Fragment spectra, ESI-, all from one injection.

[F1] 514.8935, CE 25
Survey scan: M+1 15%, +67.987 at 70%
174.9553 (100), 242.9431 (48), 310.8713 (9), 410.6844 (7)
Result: Likely inorganic or metal-containing ion. Estimated probability 0.80. Observed at 3.9 min.

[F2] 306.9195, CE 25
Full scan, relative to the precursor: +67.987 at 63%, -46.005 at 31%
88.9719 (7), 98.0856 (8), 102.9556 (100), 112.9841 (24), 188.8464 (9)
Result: Likely inorganic or metal-containing ion. Estimated probability 0.65. Observed at 3.9 min.

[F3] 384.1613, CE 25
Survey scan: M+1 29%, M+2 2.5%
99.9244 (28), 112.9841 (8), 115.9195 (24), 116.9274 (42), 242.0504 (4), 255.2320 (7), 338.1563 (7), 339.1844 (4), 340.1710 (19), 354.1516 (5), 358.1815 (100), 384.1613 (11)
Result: Reads as iron adduct ion (FeC18H32O5-). Estimated probability 0.64. Observed at 3.9 min.

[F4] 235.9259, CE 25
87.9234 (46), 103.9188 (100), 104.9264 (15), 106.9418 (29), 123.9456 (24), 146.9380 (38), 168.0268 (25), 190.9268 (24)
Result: Likely inorganic or metal-containing ion. Estimated probability 0.80. Observed at 4.0 min.

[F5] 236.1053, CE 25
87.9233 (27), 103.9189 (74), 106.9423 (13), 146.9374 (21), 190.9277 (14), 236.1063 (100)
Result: Likely inorganic or metal-containing ion. Estimated probability 0.80. The spectrum may be mixed. Observed at 4.0 min.

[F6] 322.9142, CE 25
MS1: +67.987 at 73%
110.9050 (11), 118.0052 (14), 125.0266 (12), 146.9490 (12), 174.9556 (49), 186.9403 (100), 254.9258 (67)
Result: Reads as salt cluster ion (C2H6O7F3Na2K2-). Estimated probability 0.97. Observed at 4.0 min.

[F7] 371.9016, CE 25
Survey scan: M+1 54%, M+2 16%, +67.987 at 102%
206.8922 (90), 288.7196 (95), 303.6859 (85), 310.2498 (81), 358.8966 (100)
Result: Likely inorganic or metal-containing ion. Estimated probability 0.65. Observed at 4.0 min.

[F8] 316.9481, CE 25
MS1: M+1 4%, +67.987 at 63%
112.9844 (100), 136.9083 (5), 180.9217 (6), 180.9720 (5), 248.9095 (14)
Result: Likely inorganic or metal-containing ion. Estimated probability 0.80. Observed at 4.0 min.

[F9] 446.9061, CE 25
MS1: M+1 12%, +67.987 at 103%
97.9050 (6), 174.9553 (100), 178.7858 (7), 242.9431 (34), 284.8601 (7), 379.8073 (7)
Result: Likely inorganic or metal-containing ion. Estimated probability 0.65. Observed at 4.0 min.

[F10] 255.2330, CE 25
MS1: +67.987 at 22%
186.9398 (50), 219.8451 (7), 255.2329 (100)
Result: Ion formula probably C16H31O2-. Observed at 4.0 min.

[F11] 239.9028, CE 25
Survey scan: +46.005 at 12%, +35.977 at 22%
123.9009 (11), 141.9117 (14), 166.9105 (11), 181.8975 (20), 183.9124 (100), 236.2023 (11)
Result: Likely inorganic or metal-containing ion. Estimated probability 0.80. Observed at 4.0 min.

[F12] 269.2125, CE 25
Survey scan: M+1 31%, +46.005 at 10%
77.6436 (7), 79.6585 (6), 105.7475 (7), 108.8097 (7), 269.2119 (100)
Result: Ion formula probably C16H29O3-. A better scan would help confirm this. Observed at 4.0 min.

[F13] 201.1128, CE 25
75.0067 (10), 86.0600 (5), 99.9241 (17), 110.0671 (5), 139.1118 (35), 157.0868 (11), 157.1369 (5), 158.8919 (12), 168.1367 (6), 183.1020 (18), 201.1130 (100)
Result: Ion formula probably C10H17O4-. A better scan would help confirm this. The spectrum may be mixed. Observed at 4.0 min.

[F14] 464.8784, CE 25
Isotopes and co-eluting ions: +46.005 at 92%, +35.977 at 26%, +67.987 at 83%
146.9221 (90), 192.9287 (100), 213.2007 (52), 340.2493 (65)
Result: Likely inorganic or metal-containing ion. A better scan would help confirm this. Estimated probability 0.78. Observed at 4.0 min.

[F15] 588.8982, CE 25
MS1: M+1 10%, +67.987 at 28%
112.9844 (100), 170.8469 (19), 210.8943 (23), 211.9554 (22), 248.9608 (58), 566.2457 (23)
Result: Likely inorganic or metal-containing ion. Estimated probability 0.65. Observed at 4.0 min.

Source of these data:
Species: Homo sapiens
Acquired on: Thermo Q Exactive Orbitrap
Sample metadata: blank or medium control
Sample metadata: method: negative ion mode; strain: RCC4; medium: DMEM with 10% fetal bovine serum; material: renal cancer cells; extract: methanol-chloroform lipid extraction; genotype: control shRNA (shNC)
Study: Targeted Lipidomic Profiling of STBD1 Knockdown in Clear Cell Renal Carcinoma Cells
